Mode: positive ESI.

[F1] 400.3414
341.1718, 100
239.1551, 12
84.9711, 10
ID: Ion formula C23H46NO4+; adduct and structure open. Much of the strong signal is not assigned to this ion. RT 432 s.

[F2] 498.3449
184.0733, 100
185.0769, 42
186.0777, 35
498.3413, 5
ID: Ion formula probably C24H51NO7P+. The selected precursor is its M+2 isotope peak. Confidence 0.80. RT 433 s.

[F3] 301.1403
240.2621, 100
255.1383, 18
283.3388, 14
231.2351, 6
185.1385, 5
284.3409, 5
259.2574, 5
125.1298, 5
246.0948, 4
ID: Ion formula C16H22NaO4+; adduct and structure open. Another ion of the same compound would help confirm this. Much of the strong signal is not assigned to this ion. RT 429 s.

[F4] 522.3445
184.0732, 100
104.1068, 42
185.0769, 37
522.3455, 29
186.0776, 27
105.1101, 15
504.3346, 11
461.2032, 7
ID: Losses from the precursor: H2O to 504.3346. Ion formula probably C26H51NO7P+. The selected precursor is its M+2 isotope peak. Confidence 0.52. RT 417 s.

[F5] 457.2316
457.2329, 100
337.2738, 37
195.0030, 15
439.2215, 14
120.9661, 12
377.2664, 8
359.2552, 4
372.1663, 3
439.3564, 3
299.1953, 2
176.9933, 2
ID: Losses from the precursor: H2O to 439.2215, HPO3 to 377.2664, H3PO4 to 359.2552. Ion formula C21H39NaO7P+; adduct and structure open. RT 426 s.

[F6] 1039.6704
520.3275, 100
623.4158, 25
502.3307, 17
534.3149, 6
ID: Ion formula probably C52H101N2O14P2+. This scan alone may not settle the call. Much of the strong signal is not assigned to this ion. RT 410 s.

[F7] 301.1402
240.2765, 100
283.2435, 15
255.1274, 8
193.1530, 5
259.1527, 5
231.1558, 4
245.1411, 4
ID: Ion formula probably C16H22NaO4+. This scan alone may not settle the call. Much of the strong signal is not assigned to this ion. RT 408 s.

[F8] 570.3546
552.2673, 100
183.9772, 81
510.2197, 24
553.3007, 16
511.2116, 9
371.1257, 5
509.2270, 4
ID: Ion formula probably C30H53NO7P+. This scan alone may not settle the call. Much of the strong signal is not assigned to this ion. RT 423 s.

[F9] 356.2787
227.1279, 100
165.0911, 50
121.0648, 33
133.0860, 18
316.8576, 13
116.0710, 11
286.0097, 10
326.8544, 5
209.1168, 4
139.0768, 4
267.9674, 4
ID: Tentatively CC(C)(C)CC(C)(C)c1ccc(OCCOCCOCCO)cc1 (C20H34O4, [M+NH4]+). Likely class: Benzene and substituted derivatives. Confidence 0.63. RT 385 s.
Candidates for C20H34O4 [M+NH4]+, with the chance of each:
  CC(C)(C)CC(C)(C)c1ccc(OCCOCCOCCO)cc1 0.63
  CCCCCC(C)(C)c1ccc(OCCOCCOCCO)cc1 0.06
  something else 0.31

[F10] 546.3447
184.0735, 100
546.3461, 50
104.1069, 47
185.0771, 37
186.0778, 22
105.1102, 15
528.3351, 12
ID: Losses from the precursor: H2O to 528.3351. Fragments with one fitting formula: 104.1069 C5H14NO+. Often a marker: 104.1069 (choline); isomers are possible. RT 405 s.

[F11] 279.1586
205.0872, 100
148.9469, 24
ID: Ion formula C16H23O4+; adduct and structure open. This scan alone may not settle the call. RT 384 s.

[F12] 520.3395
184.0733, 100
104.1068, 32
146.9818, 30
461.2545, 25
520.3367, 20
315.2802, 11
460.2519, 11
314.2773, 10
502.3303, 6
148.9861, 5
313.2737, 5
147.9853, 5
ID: A weak lead: LPC 18:2, C26H50NO7P, [M+H]+. Confidence 0.58. RT 434 s.

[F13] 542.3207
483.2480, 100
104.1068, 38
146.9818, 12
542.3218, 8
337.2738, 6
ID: Losses from the precursor: C3H9N to 483.2480. C26H50NNaO7P+; most likely C26H50NO7P as [M+Na]+. No structure assigned. Likely class: Glycerophospholipids. Confidence 0.97. RT 426 s.

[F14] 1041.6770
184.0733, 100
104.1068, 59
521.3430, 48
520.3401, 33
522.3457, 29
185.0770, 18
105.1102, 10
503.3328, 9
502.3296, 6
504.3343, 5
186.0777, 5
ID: Ion formula probably C52H101N2O14P2+. The selected precursor is its M+2 isotope peak. Confidence 0.79. RT 412 s.

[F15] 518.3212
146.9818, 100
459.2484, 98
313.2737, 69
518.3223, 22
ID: Losses from the precursor: C3H9N to 459.2484. A weak lead: LPC 16:0, C24H50NO7P, [M+Na]+. Confidence 0.64. RT 432 s.

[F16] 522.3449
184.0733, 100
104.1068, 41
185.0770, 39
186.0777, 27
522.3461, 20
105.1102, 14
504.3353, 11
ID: Losses from the precursor: H2O to 504.3353. A weak lead: LPC 18:2, C26H50NO7P, [M+H]+. The selected precursor is its M+2 isotope peak. Confidence 0.61. RT 407 s.

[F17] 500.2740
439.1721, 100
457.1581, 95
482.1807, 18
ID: Ion formula C23H44NNaO7P+; adduct and structure open. This scan alone may not settle the call. Much of the strong signal is not assigned to this ion. RT 420 s.

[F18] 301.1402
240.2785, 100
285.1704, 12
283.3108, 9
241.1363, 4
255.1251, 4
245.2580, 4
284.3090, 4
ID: Ion formula C16H22NaO4+; adduct and structure open. Another ion of the same compound would help confirm this. Much of the strong signal is not assigned to this ion. RT 390 s.

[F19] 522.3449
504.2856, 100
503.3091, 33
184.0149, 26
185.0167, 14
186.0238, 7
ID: Ion formula probably C26H51NO7P+. The selected precursor is its M+2 isotope peak. RT 407 s.

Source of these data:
Organism or sample type: Homo sapiens
Mass spectrometer: LTQ Velos ETD
Run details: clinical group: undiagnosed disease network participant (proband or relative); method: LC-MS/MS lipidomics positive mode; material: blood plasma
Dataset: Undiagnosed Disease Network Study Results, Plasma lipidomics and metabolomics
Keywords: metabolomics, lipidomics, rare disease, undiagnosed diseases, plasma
